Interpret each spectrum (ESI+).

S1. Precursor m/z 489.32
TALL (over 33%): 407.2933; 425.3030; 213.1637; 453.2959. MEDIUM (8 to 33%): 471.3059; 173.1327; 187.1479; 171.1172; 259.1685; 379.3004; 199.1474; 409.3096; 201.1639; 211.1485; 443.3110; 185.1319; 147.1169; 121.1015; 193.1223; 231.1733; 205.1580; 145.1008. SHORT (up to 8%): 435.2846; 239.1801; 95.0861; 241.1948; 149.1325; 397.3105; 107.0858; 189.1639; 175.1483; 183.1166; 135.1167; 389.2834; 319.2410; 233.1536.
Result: Low-mass fragments fit 173.1327 C13H17+, 171.1172 C13H15+, 149.1325 C11H17+, 147.1169 C11H15+, 145.1008 C11H13+, 135.1167 C10H15+, 121.1015 C9H13+, 107.0858 C8H11+, 95.0861 C7H11+. No confident formula. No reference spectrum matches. RT = 6.0 min

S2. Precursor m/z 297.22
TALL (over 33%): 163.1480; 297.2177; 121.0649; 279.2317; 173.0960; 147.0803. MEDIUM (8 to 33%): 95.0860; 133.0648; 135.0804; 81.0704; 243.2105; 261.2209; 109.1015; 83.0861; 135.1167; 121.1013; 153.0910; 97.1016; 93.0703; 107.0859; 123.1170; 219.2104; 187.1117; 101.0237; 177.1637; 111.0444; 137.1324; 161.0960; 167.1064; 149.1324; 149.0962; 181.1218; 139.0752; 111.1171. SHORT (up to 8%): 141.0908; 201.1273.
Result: Low-mass fragments fit 163.1480 C12H19+, 149.1324 C11H17+, 149.0962 C10H13O+, 137.1324 C10H17+, 135.1167 C10H15+, 135.0804 C9H11O+, 123.1170 C9H15+, 121.1013 C9H13+, 121.0649 C8H9O+, 111.1171 C8H15+, 109.1015 C8H13+, 107.0859 C8H11+, 97.1016 C7H13+, 95.0860 C7H11+, 93.0703 C7H9+, 83.0861 C6H11+, 81.0704 C6H9+. No confident formula. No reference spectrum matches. RT = 5.7 min

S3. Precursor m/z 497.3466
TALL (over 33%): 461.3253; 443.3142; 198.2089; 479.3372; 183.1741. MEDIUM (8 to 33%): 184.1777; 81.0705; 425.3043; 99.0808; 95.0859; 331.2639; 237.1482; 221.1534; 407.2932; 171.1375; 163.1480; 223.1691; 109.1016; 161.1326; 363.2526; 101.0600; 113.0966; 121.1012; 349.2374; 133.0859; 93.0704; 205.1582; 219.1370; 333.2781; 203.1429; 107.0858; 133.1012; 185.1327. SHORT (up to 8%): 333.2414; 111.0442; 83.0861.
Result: Low-mass fragments fit 163.1480 C12H19+, 161.1326 C12H17+, 133.1012 C10H13+, 133.0859 C6H13O3+, 121.1012 C9H13+, 113.0966 C7H13O+, 111.0442 C6H7O2+, 109.1016 C8H13+, 107.0858 C8H11+, 101.0600 C5H9O2+, 99.0808 C6H11O+, 95.0859 C7H11+, 93.0704 C7H9+, 83.0861 C6H11+, 81.0705 C6H9+. No confident formula. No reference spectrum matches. RT = 5.9 min

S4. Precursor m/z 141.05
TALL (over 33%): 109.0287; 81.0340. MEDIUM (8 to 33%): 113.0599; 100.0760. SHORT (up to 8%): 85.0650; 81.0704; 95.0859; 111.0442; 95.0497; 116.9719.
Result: No confident formula. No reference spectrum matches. RT = 6.0 min

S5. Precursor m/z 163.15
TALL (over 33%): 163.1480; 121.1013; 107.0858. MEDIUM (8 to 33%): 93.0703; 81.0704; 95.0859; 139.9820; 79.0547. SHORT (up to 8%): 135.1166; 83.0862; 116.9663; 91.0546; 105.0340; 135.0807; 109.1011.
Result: Low-mass fragments fit 121.1013 C9H13+, 107.0858 C8H11+, 95.0859 C7H11+, 93.0703 C7H9+, 83.0862 C6H11+, 81.0704 C6H9+, 79.0547 C6H7+. No confident formula. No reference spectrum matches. RT = 6.0 min

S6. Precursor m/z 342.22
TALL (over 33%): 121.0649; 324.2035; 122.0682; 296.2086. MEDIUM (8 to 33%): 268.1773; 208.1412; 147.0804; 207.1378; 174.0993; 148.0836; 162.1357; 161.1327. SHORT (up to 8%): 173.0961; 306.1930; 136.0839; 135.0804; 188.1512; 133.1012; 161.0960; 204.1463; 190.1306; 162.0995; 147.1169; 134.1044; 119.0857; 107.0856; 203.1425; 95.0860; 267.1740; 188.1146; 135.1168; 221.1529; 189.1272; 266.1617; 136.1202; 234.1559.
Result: Low-mass fragments fit 161.1327 C12H17+, 135.0804 C9H11O+, 133.1012 C10H13+, 121.0649 C8H9O+. No confident formula. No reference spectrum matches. RT = 5.7 min

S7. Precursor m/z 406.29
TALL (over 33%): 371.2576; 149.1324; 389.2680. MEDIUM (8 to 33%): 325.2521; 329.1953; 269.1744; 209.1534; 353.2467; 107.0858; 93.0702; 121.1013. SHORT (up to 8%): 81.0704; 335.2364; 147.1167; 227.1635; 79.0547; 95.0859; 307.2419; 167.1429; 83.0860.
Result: Low-mass fragments fit 149.1324 C11H17+, 121.1013 C9H13+, 107.0858 C8H11+, 93.0702 C7H9+, 81.0704 C6H9+. No confident formula. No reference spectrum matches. RT = 5.9 min

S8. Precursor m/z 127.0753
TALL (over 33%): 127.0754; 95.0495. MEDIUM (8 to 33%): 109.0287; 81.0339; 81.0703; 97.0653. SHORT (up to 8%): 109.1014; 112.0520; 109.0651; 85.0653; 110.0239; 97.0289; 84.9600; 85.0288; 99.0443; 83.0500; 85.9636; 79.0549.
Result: Low-mass fragments fit 109.0651 C7H9O+, 97.0653 C6H9O+, 95.0495 C6H7O+, 85.0653 C5H9O+, 81.0703 C6H9+, 81.0339 C5H5O+. No confident formula. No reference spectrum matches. RT = 6.0 min

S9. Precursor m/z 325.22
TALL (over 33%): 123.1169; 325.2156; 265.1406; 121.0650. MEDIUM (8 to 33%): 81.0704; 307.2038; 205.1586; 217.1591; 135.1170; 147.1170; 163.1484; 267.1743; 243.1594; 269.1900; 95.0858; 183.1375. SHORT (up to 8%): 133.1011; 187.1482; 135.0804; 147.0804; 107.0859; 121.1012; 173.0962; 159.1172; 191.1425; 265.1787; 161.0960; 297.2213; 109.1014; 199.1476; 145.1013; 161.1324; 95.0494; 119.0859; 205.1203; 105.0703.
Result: Low-mass fragments fit 163.1484 C12H19+, 147.1170 C11H15+, 135.1170 C10H15+, 135.0804 C9H11O+, 133.1011 C10H13+, 123.1169 C9H15+, 121.1012 C9H13+, 121.0650 C8H9O+, 107.0859 C8H11+, 95.0858 C7H11+, 81.0704 C6H9+. No confident formula. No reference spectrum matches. RT = 5.8 min

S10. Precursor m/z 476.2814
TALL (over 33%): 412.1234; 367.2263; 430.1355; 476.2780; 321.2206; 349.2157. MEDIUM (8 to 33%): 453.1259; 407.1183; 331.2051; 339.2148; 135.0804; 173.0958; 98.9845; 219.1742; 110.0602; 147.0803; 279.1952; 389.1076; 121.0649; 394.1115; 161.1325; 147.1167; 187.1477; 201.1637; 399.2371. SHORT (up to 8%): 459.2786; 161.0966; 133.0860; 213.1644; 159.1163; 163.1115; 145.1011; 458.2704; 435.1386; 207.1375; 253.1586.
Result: Low-mass fragments fit 163.1115 C11H15O+, 161.1325 C12H17+, 159.1163 C12H15+, 147.1167 C11H15+, 145.1011 C11H13+, 135.0804 C9H11O+, 133.0860 C6H13O3+, 121.0649 C8H9O+, 110.0602 C6H8NO+. No confident formula. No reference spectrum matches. RT = 6.0 min

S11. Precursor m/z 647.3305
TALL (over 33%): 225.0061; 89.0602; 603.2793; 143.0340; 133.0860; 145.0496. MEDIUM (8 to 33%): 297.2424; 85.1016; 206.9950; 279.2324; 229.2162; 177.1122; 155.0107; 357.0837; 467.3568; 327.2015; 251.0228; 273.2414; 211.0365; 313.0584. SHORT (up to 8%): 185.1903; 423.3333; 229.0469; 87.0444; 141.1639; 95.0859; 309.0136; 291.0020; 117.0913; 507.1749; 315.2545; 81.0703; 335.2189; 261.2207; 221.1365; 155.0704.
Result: Low-mass fragments fit 145.0496 C6H9O4+, 143.0340 C6H7O4+, 141.1639 C10H21+, 133.0860 C6H13O3+, 117.0913 C6H13O2+, 95.0859 C7H11+, 89.0602 C4H9O2+, 87.0444 C4H7O2+, 85.1016 C6H13+. Possible markers: 133.0860 (polyethylene glycol unit), 89.0602 (polyethylene glycol unit). No confident formula. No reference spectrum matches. RT = 6.0 min

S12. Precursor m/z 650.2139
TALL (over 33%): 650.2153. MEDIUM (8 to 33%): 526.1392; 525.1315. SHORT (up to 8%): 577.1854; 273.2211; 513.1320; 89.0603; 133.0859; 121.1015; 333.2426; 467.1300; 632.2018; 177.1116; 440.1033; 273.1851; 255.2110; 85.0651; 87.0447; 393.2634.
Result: Low-mass fragments fit 133.0859 C6H13O3+, 89.0603 C4H9O2+. No confident formula. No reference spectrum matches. RT = 5.9 min

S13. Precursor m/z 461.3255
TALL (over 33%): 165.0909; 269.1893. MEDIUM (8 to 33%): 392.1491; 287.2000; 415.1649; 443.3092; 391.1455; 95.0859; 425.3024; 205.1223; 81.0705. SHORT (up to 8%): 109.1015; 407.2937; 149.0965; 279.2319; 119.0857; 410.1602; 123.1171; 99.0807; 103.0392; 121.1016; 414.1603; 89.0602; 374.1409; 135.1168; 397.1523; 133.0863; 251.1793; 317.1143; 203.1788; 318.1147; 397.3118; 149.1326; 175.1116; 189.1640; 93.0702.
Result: Low-mass fragments fit 149.0965 C10H13O+, 123.1171 C9H15+, 121.1016 C9H13+, 119.0857 C9H11+, 109.1015 C8H13+, 103.0392 C4H7O3+, 99.0807 C6H11O+, 95.0859 C7H11+, 81.0705 C6H9+. No confident formula. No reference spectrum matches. RT = 6.0 min

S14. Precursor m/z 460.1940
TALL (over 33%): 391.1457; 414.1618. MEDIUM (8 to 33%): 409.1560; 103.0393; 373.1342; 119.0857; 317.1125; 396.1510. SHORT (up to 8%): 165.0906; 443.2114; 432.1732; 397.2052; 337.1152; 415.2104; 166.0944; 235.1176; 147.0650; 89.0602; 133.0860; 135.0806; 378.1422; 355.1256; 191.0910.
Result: Low-mass fragments fit 119.0857 C9H11+, 103.0393 C4H7O3+. No confident formula. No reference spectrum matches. RT = 6.0 min

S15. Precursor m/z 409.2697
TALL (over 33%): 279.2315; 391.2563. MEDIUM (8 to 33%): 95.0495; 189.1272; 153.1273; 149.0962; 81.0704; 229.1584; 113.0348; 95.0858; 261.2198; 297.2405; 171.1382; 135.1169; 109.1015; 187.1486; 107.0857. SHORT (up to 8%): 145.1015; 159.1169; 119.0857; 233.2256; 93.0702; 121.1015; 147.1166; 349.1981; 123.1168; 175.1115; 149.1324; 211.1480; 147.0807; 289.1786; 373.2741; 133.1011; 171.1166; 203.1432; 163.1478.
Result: Low-mass fragments fit 171.1382 C10H19O2+, 159.1169 C12H15+, 153.1273 C10H17O+, 149.1324 C11H17+, 149.0962 C10H13O+, 147.1166 C11H15+, 145.1015 C11H13+, 135.1169 C10H15+, 133.1011 C10H13+, 123.1168 C9H15+, 121.1015 C9H13+, 119.0857 C9H11+, 113.0348 C4H5N2O2+, 109.1015 C8H13+, 107.0857 C8H11+, 95.0858 C7H11+, 95.0495 C6H7O+, 93.0702 C7H9+, 81.0704 C6H9+. No confident formula. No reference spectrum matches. RT = 5.8 min

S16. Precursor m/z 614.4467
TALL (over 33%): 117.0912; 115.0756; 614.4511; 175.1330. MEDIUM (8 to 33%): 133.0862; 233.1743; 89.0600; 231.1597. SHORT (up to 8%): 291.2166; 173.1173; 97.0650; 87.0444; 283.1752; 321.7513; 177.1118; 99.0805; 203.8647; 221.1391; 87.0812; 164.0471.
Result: Low-mass fragments fit 173.1173 C9H17O3+, 133.0862 C6H13O3+, 117.0912 C6H13O2+, 115.0756 C6H11O2+, 89.0600 C4H9O2+. Possible markers: 133.0862 (polyethylene glycol unit), 89.0600 (polyethylene glycol unit). No confident formula. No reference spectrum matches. RT = 5.8 min

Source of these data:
Sample origin: Homo sapiens
Acquired on: Q Exactive
Sample: method: Q Exactive; material: feces
Project: AMG SeedGrant
